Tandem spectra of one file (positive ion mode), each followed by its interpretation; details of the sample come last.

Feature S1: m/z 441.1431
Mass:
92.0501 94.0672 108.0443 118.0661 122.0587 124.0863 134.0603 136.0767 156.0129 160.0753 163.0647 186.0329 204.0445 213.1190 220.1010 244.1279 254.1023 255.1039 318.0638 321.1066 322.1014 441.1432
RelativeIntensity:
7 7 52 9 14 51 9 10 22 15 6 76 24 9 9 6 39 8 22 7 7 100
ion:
[C6H6N+] - [C6H6NO+] - [C5H6N4+•] [C6H10N3+ from *Nc1nc(C)cc(C)n1] [C8H8NO+] - [C2H6NO7+] [C10H10NO+] [C4H11N4OS+] - - [C5H17N4O5+] [C12H16N2S+•] [C10H18N3O4+ (C8H7NO3S lost)] [C12H16NO5+ from *c1ccc(NC2OC(CO)C(O)C(O)C2O)cc1] - [C12H16NO7S+ from *S(=O)(=O)c1ccc(NC2OC(CO)C(O)C(O)C2O)cc1] [C15H17N2O6+ (C3H8N2OS lost)] [C14H16N3O6+ (C4H9NOS lost)] [C18H25N4O7S+ (precursor)]
ID: Likely Cc1cc(C)nc(NS(=O)(=O)c2ccc(NC3OC(CO)C(O)C(O)C3O)cc2)n1 (C18H24N4O7S, [M+H]+). Class: Benzene and substituted derivatives. Confidence 0.76. Observed at 1.2 min.
Chance of each structure for C18H24N4O7S [M+H]+: Cc1cc(C)nc(NS(=O)(=O)c2ccc(NC3OC(CO)C(O)C(O)C3O)cc2)n1 (76%) | none of these (24%)

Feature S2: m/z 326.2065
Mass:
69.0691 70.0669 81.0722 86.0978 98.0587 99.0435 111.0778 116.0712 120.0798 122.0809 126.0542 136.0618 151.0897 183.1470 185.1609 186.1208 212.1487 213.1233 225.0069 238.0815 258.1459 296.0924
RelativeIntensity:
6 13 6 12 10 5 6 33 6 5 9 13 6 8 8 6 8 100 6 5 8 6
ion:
[C5H9+] - - - - [C5H7O2+] - [C5H10NO2+] [C8H10N+] [C4H12NO3+] [C6H8NO2+] [C7H8N2O+•] - - - - - [C10H17N2O3+ (C6H11NO lost)] - - - -
ID: C16H28N3O4+; most likely C16H27N3O4 as [M+H]+. No structure assigned. Confidence 0.81. Observed at 1.2 min.
Chance of each structure for C16H27N3O4 [M+H]+: Ile-Pro-Pro, CCC(C)C(N)C(=O)N1CCCC1C(=O)N1CCCC1C(=O)O (35%) | Leu-Pro-Pro, CC(C)CC(N)C(=O)N1CCCC1C(=O)N1CCCC1C(=O)O (29%) | none of these (36%)

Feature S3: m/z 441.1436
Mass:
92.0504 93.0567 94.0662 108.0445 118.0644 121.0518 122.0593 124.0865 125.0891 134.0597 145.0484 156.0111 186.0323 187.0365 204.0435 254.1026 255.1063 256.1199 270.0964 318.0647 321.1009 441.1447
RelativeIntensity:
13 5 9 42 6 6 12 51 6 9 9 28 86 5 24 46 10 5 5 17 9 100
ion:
- - - [C6H6NO+] [C8H8N+] - [C7H8NO+] [C6H10N3+ from *Nc1nc(C)cc(C)n1] - [C8H8NO+] [C6H9O4+] [C6H6NO2S+] - - - [C12H16NO5+ from *c1ccc(NC2OC(CO)C(O)C(O)C2O)cc1] - - [C12H16NO6+ (C6H9N3OS lost)] [C12H16NO7S+ from *S(=O)(=O)c1ccc(NC2OC(CO)C(O)C(O)C2O)cc1] - [C18H25N4O7S+ (precursor)]
ID: Likely Cc1cc(C)nc(NS(=O)(=O)c2ccc(NC3OC(CO)C(O)C(O)C3O)cc2)n1 (C18H24N4O7S, [M+H]+). Confidence 0.77. Observed at 1.5 min.
Chance of each structure for C18H24N4O7S [M+H]+: Cc1cc(C)nc(NS(=O)(=O)c2ccc(NC3OC(CO)C(O)C(O)C3O)cc2)n1 (77%) | none of these (23%)

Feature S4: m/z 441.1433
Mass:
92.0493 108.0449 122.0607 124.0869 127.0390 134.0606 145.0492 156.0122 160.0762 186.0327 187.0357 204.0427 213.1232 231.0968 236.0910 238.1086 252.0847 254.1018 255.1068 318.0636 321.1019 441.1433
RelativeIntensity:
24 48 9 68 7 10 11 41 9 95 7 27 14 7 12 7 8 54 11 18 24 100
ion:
[C6H6N+] [C6H6NO+] [C7H8NO+] [C6H10N3+ from *Nc1nc(C)cc(C)n1] [C6H7O3+] [C8H8NO+] [C6H9O4+] - [C10H10NO+] - - - [C10H17N2O3+] [C9H15N2O5+] [C12H14NO4+] - - [C12H16NO5+ from *c1ccc(NC2OC(CO)C(O)C(O)C2O)cc1] - [C12H16NO7S+ from *S(=O)(=O)c1ccc(NC2OC(CO)C(O)C(O)C2O)cc1] [C14H17N4O3S+ (C4H8O4 lost)] [C18H25N4O7S+ (precursor)]
ID: Likely Cc1cc(C)nc(NS(=O)(=O)c2ccc(NC3OC(CO)C(O)C(O)C3O)cc2)n1 (C18H24N4O7S, [M+H]+). Class: Benzene and substituted derivatives. Confidence 0.76. Observed at 1.8 min.
Chance of each structure for C18H24N4O7S [M+H]+: Cc1cc(C)nc(NS(=O)(=O)c2ccc(NC3OC(CO)C(O)C(O)C3O)cc2)n1 (76%) | none of these (24%)

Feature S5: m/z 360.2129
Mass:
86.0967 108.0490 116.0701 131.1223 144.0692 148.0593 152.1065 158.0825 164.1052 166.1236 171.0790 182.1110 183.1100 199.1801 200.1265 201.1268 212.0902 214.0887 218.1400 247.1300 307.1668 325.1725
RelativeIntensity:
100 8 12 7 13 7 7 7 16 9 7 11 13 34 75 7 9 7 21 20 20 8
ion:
[C5H12N+] - [C5H10NO2+] - - [C5H10NO4+] [C9H14NO+] - - - - - - [C11H23N2O+ (C5H7NO5 lost)] [C10H18NO3+ (C6H12N2O3 lost)] [C14H17O+ (C2H13N3O5 lost)] [C10H14NO4+ (C6H16N2O2 lost)] - [C13H18N2O+•] [C13H17N3O2+•] - -
ID: C16H30N3O6+; most likely C16H29N3O6 as [M+H]+. No structure assigned. A better scan would help confirm this. Confidence 0.71. Observed at 1.3 min.
Chance of each structure for C16H29N3O6 [M+H]+: Leu-Leu-Asp, CC(C)CC(N)C(=O)NC(CC(C)C)C(=O)NC(CC(=O)O)C(=O)O (11%) | Leu-Asp-Leu, CC(C)CC(N)C(=O)NC(CC(=O)O)C(=O)NC(CC(C)C)C(=O)O (6%) | Ile-Ile-Asp, CCC(C)C(N)C(=O)NC(C(=O)NC(CC(=O)O)C(=O)O)C(C)CC (4%) | Ile-Asp-Ile, CCC(C)C(N)C(=O)NC(CC(=O)O)C(=O)NC(C(=O)O)C(C)CC (4%) | Leu-Ile-Asp, CCC(C)C(NC(=O)C(N)CC(C)C)C(=O)NC(CC(=O)O)C(=O)O (4%) | none of these (71%)

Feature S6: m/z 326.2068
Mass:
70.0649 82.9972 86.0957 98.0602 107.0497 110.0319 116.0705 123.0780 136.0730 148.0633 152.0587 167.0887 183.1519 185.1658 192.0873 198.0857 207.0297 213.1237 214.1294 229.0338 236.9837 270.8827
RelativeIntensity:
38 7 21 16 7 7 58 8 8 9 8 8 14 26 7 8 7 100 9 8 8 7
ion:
[C4H8N+] - [C5H12N+] [C5H8NO+] [C7H7O+] - [C5H10NO2+] - - - - - - - - [C8H12N3O3+ (C8H16O lost)] - [C10H17N2O3+ (C6H11NO lost)] - - - -
ID: C16H28N3O4+; most likely C16H27N3O4 as [M+H]+. No structure assigned. Confidence 0.80. Observed at 1.3 min.
Chance of each structure for C16H27N3O4 [M+H]+: Ile-Pro-Pro, CCC(C)C(N)C(=O)N1CCCC1C(=O)N1CCCC1C(=O)O (32%) | Leu-Pro-Pro, CC(C)CC(N)C(=O)N1CCCC1C(=O)N1CCCC1C(=O)O (27%) | Pro-Ile-Pro, CCC(C)C(NC(=O)C1CCCN1)C(=O)N1CCCC1C(=O)O (5%) | none of these (36%)

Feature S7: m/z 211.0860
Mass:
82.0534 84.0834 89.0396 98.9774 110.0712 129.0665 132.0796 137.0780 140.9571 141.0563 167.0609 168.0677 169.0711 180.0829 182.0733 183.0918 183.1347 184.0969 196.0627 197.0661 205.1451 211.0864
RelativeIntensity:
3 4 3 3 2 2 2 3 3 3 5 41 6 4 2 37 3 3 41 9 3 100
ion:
- - - - - - - - - - [C11H7N2+ (C2H4O lost)] [C11H8N2+•] - - - [C12H11N2+ (CO lost)] - - [C12H8N2O+•] - - [C13H11N2O+ (precursor)]
ID: C13H11N2O+; most likely C13H10N2O as [M+H]+. No structure assigned. A better scan would help confirm this. Confidence 0.74. Observed at 1.5 min.
Chance of each structure: Pyocyanin, C[n+]1c2ccccc2nc2c([O-])cccc21 as [M+H]+ (32%) | C[n+]1c2ccccc2nc2cc(O)ccc21 as [M]+ (6%) | none of these (62%)

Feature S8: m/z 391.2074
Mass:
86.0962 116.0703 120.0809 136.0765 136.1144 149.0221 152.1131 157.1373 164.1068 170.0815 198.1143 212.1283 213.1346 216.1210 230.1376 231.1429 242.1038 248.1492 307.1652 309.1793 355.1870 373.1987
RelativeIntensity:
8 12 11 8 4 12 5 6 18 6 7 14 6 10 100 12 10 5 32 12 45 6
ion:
[C5H12N+] [C5H10NO2+] [C8H10N+] - - [C8H5O3+] - - [C10H14NO+] [C8H12NO3+] - [C11H18NO3+ (C6H13NO5 lost)] - - [C11H20NO4+ (C6H11NO4 lost)] - [C14H14N2O2+•] [C11H22NO5+ (C6H9NO3 lost)] [C16H23N2O4+ (CH8O4 lost)] [C16H25N2O4+ (CH6O4 lost)] [C17H27N2O6+ (2 H2O lost)] -
ID: C17H31N2O8+; most likely C17H30N2O8 as [M+H]+. No structure assigned. Confidence 0.89. Observed at 1.2 min.
Chance of each structure for C17H30N2O8 [M+H]+: CC(C)CC(NCC(=O)C(O)C(O)C(O)CO)C(=O)N1CCCC1C(=O)O (in silico) (17%) | CCC(C)C(NCC(=O)C(O)C(O)C(O)CO)C(=O)N1CCCC1C(=O)O (in silico) (3%) | none of these (80%)

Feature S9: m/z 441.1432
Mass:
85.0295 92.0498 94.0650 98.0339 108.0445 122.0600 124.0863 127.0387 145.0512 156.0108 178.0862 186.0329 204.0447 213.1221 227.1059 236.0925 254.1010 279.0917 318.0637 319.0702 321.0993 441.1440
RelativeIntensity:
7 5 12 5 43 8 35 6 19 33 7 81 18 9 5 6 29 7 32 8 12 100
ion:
- [C6H6N+] [C6H8N+] [C3H4N3O+] [C6H6NO+] [C7H8NO+] [C6H10N3+ from *Nc1nc(C)cc(C)n1] [C6H7O3+] [C7H5N4+] [C6H6NO2S+] [C10H12NO2+] - - [C10H17N2O3+] - [C12H14NO4+] [C12H16NO5+ from *c1ccc(NC2OC(CO)C(O)C(O)C2O)cc1] - [C12H16NO7S+ from *S(=O)(=O)c1ccc(NC2OC(CO)C(O)C(O)C2O)cc1] [C10H15N4O6S+ (C8H10O lost)] - [C18H25N4O7S+ (precursor)]
ID: Likely Cc1cc(C)nc(NS(=O)(=O)c2ccc(NC3OC(CO)C(O)C(O)C3O)cc2)n1 (C18H24N4O7S, [M+H]+). Confidence 0.76. Observed at 1.3 min.
Chance of each structure for C18H24N4O7S [M+H]+: Cc1cc(C)nc(NS(=O)(=O)c2ccc(NC3OC(CO)C(O)C(O)C3O)cc2)n1 (76%) | none of these (24%)

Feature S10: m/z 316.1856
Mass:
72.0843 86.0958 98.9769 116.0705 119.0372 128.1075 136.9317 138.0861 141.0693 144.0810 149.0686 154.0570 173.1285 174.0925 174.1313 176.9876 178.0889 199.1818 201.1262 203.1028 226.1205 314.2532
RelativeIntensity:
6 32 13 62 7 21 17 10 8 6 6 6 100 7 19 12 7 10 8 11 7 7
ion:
- [C5H12N+] - [C5H10NO2+] - [C7H14NO+ (C7H12N2O4 lost)] - [C3H12N3O3+ (C11H14O2 lost)] [C11H9+ (C3H17N3O5 lost)] [C10H10N+ (C4H16N2O5 lost)] - - [C8H17N2O2+ (C6H9NO3 lost)] - - - - - - [C8H15N2O4+ (C6H11NO lost)] - -
ID: C14H26N3O5+; most likely C14H25N3O5 as [M+H]+. No structure assigned. Confidence 0.78. Observed at 1.4 min.
Chance of each structure for C14H25N3O5 [M+H]+: Thr-Val-Pro, CC(C)C(NC(=O)C(N)C(C)O)C(=O)N1CCCC1C(=O)O (14%) | Ser-Ile-Pro, CCC(C)C(NC(=O)C(N)CO)C(=O)N1CCCC1C(=O)O (14%) | Leu-Ser-Pro, CC(C)CC(N)C(=O)NC(CO)C(=O)N1CCCC1C(=O)O (13%) | Ser-Leu-Pro, CC(C)CC(NC(=O)C(N)CO)C(=O)N1CCCC1C(=O)O (13%) | Ile-Ser-Pro, CCC(C)C(N)C(=O)NC(CO)C(=O)N1CCCC1C(=O)O (9%) | none of these (37%)

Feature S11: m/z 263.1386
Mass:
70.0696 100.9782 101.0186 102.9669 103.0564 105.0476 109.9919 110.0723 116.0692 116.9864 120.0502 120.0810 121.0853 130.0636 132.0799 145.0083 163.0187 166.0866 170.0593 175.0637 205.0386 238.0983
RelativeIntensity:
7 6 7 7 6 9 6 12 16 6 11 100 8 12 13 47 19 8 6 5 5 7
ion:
- - - - - - - - - - - [C8H10N+ (C6H9NO3 lost)] - - [C9H10N+ (C5H9NO3 lost)] - - [C9H12NO2+ (C5H7NO lost)] [C11H8NO+ (C3H11NO2 lost)] - - -
ID: C14H19N2O3+; most likely C14H18N2O3 as [M+H]+. No structure assigned. Confidence 0.83. Observed at 1.5 min.

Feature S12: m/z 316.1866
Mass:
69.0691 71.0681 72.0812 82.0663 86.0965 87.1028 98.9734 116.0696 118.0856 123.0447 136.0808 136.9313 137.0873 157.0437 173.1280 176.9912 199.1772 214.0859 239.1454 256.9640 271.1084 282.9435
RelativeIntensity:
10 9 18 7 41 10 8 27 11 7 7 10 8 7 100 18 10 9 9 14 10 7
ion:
[C5H9+] - [C4H10N+] - [C5H12N+] - - [C5H10NO2+] [C5H12NO2+ (C9H14N2O3 lost)] - - - - - [C8H17N2O2+ (C6H9NO3 lost)] - - - - - - -
ID: Ion formula probably C14H26N3O5+. Confidence 0.55. Observed at 1.7 min.
Chance of each structure for C14H25N3O5 [M+H]+: Thr-Val-Pro, CC(C)C(NC(=O)C(N)C(C)O)C(=O)N1CCCC1C(=O)O (21%) | Ser-Leu-Pro, CC(C)CC(NC(=O)C(N)CO)C(=O)N1CCCC1C(=O)O (8%) | Leu-Ser-Pro, CC(C)CC(N)C(=O)NC(CO)C(=O)N1CCCC1C(=O)O (8%) | Ser-Ile-Pro, CCC(C)C(NC(=O)C(N)CO)C(=O)N1CCCC1C(=O)O (8%) | none of these (55%)

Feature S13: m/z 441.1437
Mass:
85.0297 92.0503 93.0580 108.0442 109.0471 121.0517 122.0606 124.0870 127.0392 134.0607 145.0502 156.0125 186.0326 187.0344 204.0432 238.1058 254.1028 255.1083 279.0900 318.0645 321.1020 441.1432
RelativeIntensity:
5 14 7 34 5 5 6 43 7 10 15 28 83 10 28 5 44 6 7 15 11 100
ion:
- - - [C6H6NO+] - - [C7H8NO+] [C6H10N3+ from *Nc1nc(C)cc(C)n1] [C6H7O3+] [C8H8NO+] [C7H5N4+] [C2H6NO7+] - - - [C12H16NO4+] [C12H16NO5+ from *c1ccc(NC2OC(CO)C(O)C(O)C2O)cc1] - [C12H15N4O2S+ from *Nc1ccc(S(=O)(=O)Nc2nc(C)cc(C)n2)cc1] [C12H16NO7S+ from *S(=O)(=O)c1ccc(NC2OC(CO)C(O)C(O)C2O)cc1] - [C18H25N4O7S+ (precursor)]
ID: Likely Cc1cc(C)nc(NS(=O)(=O)c2ccc(NC3OC(CO)C(O)C(O)C3O)cc2)n1 (C18H24N4O7S, [M+H]+). Confidence 0.77. Observed at 1.5 min.
Chance of each structure for C18H24N4O7S [M+H]+: Cc1cc(C)nc(NS(=O)(=O)c2ccc(NC3OC(CO)C(O)C(O)C3O)cc2)n1 (77%) | none of these (23%)

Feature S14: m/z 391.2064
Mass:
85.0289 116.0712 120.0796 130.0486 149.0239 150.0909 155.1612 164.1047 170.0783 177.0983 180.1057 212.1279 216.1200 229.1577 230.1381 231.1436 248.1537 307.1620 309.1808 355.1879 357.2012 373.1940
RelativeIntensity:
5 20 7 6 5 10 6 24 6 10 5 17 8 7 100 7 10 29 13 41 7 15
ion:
[C4H5O2+] [C5H10NO2+] [C8H10N+] [C5H8NO3+] [C8H5O3+] [C9H12NO+] - - - - - [C11H18NO3+ (C6H13NO5 lost)] - [C16H21O+ (CH10N2O7 lost)] [C11H20NO4+ (C6H11NO4 lost)] - - - [C16H25N2O4+ (CH6O4 lost)] - - [C17H29N2O7+ (H2O lost)]
ID: C17H31N2O8+; most likely C17H30N2O8 as [M+H]+. No structure assigned. Class: Carboxylic acids and derivatives. Confidence 0.89. Observed at 1.2 min.
Chance of each structure for C17H30N2O8 [M+H]+: CC(C)CC(NCC(=O)C(O)C(O)C(O)CO)C(=O)N1CCCC1C(=O)O (in silico) (17%) | CCC(C)C(NCC(=O)C(O)C(O)C(O)CO)C(=O)N1CCCC1C(=O)O (in silico) (3%) | none of these (80%)

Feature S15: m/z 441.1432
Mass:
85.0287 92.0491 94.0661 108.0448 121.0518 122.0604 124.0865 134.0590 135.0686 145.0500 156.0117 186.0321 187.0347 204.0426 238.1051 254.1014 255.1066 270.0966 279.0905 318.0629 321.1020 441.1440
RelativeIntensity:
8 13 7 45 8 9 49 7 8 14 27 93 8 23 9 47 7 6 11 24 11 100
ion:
[C4H5O2+] [C6H6N+] - [C6H6NO+] - [C7H8NO+] [C6H10N3+ from *Nc1nc(C)cc(C)n1] [C8H8NO+] - - [C6H6NO2S+] [C6H8N3O2S+ from *S(=O)(=O)Nc1nc(C)cc(C)n1] - [C6H10N3O3S+] - [C12H16NO5+ from *c1ccc(NC2OC(CO)C(O)C(O)C2O)cc1] - [C12H16NO6+ (C6H9N3OS lost)] [C12H15N4O2S+ from *Nc1ccc(S(=O)(=O)Nc2nc(C)cc(C)n2)cc1] [C12H16NO7S+ from *S(=O)(=O)c1ccc(NC2OC(CO)C(O)C(O)C2O)cc1] - [C18H25N4O7S+ (precursor)]
ID: Likely Cc1cc(C)nc(NS(=O)(=O)c2ccc(NC3OC(CO)C(O)C(O)C3O)cc2)n1 (C18H24N4O7S, [M+H]+). Confidence 0.77. Observed at 1.5 min.
Chance of each structure for C18H24N4O7S [M+H]+: Cc1cc(C)nc(NS(=O)(=O)c2ccc(NC3OC(CO)C(O)C(O)C3O)cc2)n1 (77%) | none of these (23%)

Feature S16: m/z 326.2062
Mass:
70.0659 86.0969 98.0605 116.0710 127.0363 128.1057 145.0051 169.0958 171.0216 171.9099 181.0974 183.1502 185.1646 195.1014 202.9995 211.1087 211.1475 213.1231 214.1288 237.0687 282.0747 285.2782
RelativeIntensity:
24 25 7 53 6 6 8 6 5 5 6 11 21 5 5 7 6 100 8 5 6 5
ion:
[C4H8N+] [C5H12N+] [C5H8NO+] [C5H10NO2+] - [C7H14NO+ (C9H14N2O3 lost)] - [C8H13N2O2+ (C8H15NO2 lost)] - - [C9H13N2O2+ (C7H15NO2 lost)] - [C10H21N2O+ (C6H7NO3 lost)] [C11H15O3+ (C5H13N3O lost)] - - - [C10H17N2O3+ (C6H11NO lost)] - - - -
ID: Tentatively Ile-Pro-Pro, CCC(C)C(N)C(=O)N1CCCC1C(=O)N1CCCC1C(=O)O or a related isomer (C16H27N3O4, [M+H]+). Confidence 0.51. Observed at 1.3 min.
Chance of each structure for C16H27N3O4 [M+H]+: Ile-Pro-Pro, CCC(C)C(N)C(=O)N1CCCC1C(=O)N1CCCC1C(=O)O (34%) | Leu-Pro-Pro, CC(C)CC(N)C(=O)N1CCCC1C(=O)N1CCCC1C(=O)O (30%) | none of these (36%)

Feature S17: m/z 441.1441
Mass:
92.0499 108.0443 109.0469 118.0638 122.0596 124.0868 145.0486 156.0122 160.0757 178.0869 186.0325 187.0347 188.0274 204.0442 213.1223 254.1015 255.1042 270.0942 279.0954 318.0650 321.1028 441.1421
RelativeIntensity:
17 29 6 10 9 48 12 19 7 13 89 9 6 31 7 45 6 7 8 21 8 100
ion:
[C6H6N+] [C6H6NO+] - [C8H8N+] [C7H8NO+] [C6H10N3+ from *Nc1nc(C)cc(C)n1] [C6H9O4+] - [C10H10NO+] - - - [C9H6N3S+] - [C10H17N2O3+] [C12H16NO5+ from *c1ccc(NC2OC(CO)C(O)C(O)C2O)cc1] - [C16H16NOS+ (C2H9N3O6 lost)] - [C12H16NO7S+ from *S(=O)(=O)c1ccc(NC2OC(CO)C(O)C(O)C2O)cc1] - [C18H25N4O7S+ (precursor)]
ID: Likely Cc1cc(C)nc(NS(=O)(=O)c2ccc(NC3OC(CO)C(O)C(O)C3O)cc2)n1 (C18H24N4O7S, [M+H]+). Confidence 0.75. Observed at 1.2 min.
Chance of each structure for C18H24N4O7S [M+H]+: Cc1cc(C)nc(NS(=O)(=O)c2ccc(NC3OC(CO)C(O)C(O)C3O)cc2)n1 (75%) | none of these (25%)

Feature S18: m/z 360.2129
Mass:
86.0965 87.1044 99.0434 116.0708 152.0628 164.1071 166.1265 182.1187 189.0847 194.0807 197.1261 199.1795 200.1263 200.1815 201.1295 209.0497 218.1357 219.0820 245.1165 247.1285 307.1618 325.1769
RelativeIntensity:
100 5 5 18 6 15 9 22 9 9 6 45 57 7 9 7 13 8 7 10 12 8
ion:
[C5H12N+] - [C5H7O2+] [C5H10NO2+] - [C10H14NO+ (C6H16N2O5 lost)] - - - [C10H12NO3+ (C6H18N2O3 lost)] - [C11H23N2O+ (C5H7NO5 lost)] - - - - - - [C15H17O3+ (CH13N3O3 lost)] [C10H19N2O5+ (C6H11NO lost)] - [C16H25N2O5+ (H2O + NH3 lost)]
ID: C16H30N3O6+; most likely C16H29N3O6 as [M+H]+. No structure assigned. A better scan would help confirm this. Confidence 0.71. Observed at 1.3 min.
Chance of each structure for C16H29N3O6 [M+H]+: Leu-Leu-Asp, CC(C)CC(N)C(=O)NC(CC(C)C)C(=O)NC(CC(=O)O)C(=O)O (11%) | Leu-Asp-Leu, CC(C)CC(N)C(=O)NC(CC(=O)O)C(=O)NC(CC(C)C)C(=O)O (6%) | Ile-Ile-Asp, CCC(C)C(N)C(=O)NC(C(=O)NC(CC(=O)O)C(=O)O)C(C)CC (4%) | Ile-Asp-Ile, CCC(C)C(N)C(=O)NC(CC(=O)O)C(=O)NC(C(=O)O)C(C)CC (4%) | Leu-Ile-Asp, CCC(C)C(NC(=O)C(N)CC(C)C)C(=O)NC(CC(=O)O)C(=O)O (4%) | none of these (71%)

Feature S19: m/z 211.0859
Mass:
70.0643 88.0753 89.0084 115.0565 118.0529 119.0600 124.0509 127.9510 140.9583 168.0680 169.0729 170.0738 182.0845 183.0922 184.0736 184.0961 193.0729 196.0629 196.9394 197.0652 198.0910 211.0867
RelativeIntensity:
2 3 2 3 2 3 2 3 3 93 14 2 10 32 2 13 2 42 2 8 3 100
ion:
- - - - - - - - - [C11H8N2+•] - - - [C12H11N2+ (CO lost)] - - - [C12H8N2O+•] - - - [C13H11N2O+ (precursor)]
ID: C13H11N2O+; most likely C13H10N2O as [M+H]+. No structure assigned. A better scan would help confirm this. Confidence 0.83. Observed at 1.4 min.
Chance of each structure: Pyocyanin, C[n+]1c2ccccc2nc2c([O-])cccc21 as [M+H]+ (12%) | C[n+]1c2ccccc2nc2cc(O)ccc21 as [M]+ (7%) | 2-Methoxyphenazine, COc1ccc2nc3ccccc3nc2c1 as [M+H]+ (3%) | none of these (78%)

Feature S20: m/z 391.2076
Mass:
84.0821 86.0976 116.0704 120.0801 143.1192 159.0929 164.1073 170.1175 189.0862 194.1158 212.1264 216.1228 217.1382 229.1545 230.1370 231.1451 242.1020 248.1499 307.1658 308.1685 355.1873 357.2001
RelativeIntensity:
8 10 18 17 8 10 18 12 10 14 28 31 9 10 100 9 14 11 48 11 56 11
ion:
- - [C5H10NO2+] [C8H10N+] - - [C10H14NO+] [C9H16NO2+] [C7H13N2O4+] - [C11H18NO3+ (C6H13NO5 lost)] [C10H18NO4+ (C7H13NO4 lost)] - [C11H21N2O3+ (C6H10O5 lost)] [C11H20NO4+ (C6H11NO4 lost)] - [C11H16NO5+ (C6H15NO3 lost)] [C11H22NO5+ (C6H9NO3 lost)] [C16H23N2O4+ (CH8O4 lost)] - [C17H27N2O6+ (2 H2O lost)] -
ID: C17H31N2O8+; most likely C17H30N2O8 as [M+H]+. No structure assigned. Confidence 0.89. Observed at 1.1 min.
Chance of each structure for C17H30N2O8 [M+H]+: CC(C)CC(NCC(=O)C(O)C(O)C(O)CO)C(=O)N1CCCC1C(=O)O (in silico) (17%) | CCC(C)C(NCC(=O)C(O)C(O)C(O)CO)C(=O)N1CCCC1C(=O)O (in silico) (3%) | none of these (80%)

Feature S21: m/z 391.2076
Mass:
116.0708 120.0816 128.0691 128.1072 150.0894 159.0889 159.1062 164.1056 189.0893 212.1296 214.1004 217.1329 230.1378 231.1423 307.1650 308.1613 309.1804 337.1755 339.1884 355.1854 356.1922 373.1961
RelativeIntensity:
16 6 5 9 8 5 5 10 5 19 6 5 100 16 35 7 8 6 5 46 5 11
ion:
[C5H10NO2+] - - [C7H14NO+] - - - [C10H14NO+] - [C14H16N2+•] - - [C11H20NO4+ (C6H11NO4 lost)] - [C16H23N2O4+ (CH8O4 lost)] - [C16H25N2O4+ (CH6O4 lost)] [C17H25N2O5+ (3 H2O lost)] - [C17H27N2O6+ (2 H2O lost)] - [C17H29N2O7+ (H2O lost)]
ID: C17H31N2O8+; most likely C17H30N2O8 as [M+H]+. No structure assigned. Confidence 0.90. Observed at 1.5 min.
Chance of each structure for C17H30N2O8 [M+H]+: CC(C)CC(NCC(=O)C(O)C(O)C(O)CO)C(=O)N1CCCC1C(=O)O (in silico) (17%) | CCC(C)C(NCC(=O)C(O)C(O)C(O)CO)C(=O)N1CCCC1C(=O)O (in silico) (3%) | none of these (80%)

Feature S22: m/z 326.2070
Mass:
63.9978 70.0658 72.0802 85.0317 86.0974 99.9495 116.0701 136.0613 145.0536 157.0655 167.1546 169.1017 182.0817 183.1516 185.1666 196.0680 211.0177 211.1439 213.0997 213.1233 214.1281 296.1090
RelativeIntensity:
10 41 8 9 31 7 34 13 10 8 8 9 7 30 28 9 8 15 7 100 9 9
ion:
- [C4H8N+] [C4H10N+] - - - [C5H10NO2+] - - - [C10H19N2+ (C6H9NO4 lost)] [C13H13+ (C3H15N3O4 lost)] [C9H12NO3+ (C7H16N2O lost)] - - - - [C11H19N2O2+ (C5H9NO2 lost)] - [C10H17N2O3+ (C6H11NO lost)] - -
ID: C16H28N3O4+; most likely C16H27N3O4 as [M+H]+. No structure assigned. Confidence 0.82. Observed at 1.3 min.
Chance of each structure for C16H27N3O4 [M+H]+: Ile-Pro-Pro, CCC(C)C(N)C(=O)N1CCCC1C(=O)N1CCCC1C(=O)O (32%) | Leu-Pro-Pro, CC(C)CC(N)C(=O)N1CCCC1C(=O)N1CCCC1C(=O)O (30%) | Pro-Ile-Pro, CCC(C)C(NC(=O)C1CCCN1)C(=O)N1CCCC1C(=O)O (5%) | none of these (33%)

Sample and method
Species: Pseudomonas aeruginosa
Acquired on: impact
Study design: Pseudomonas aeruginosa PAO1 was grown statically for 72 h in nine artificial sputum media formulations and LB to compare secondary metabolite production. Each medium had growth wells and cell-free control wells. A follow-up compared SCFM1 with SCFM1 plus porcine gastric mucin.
Medium: Soothill artificial sputum medium
Setting: static 24-well plate, 37 C
Porcine gastric mucin % w/v: 0.5
Time: 72 h
Strain: PAO1
Data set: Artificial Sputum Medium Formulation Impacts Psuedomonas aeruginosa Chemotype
Tags: artificial sputum medium, ASM, Biofilm
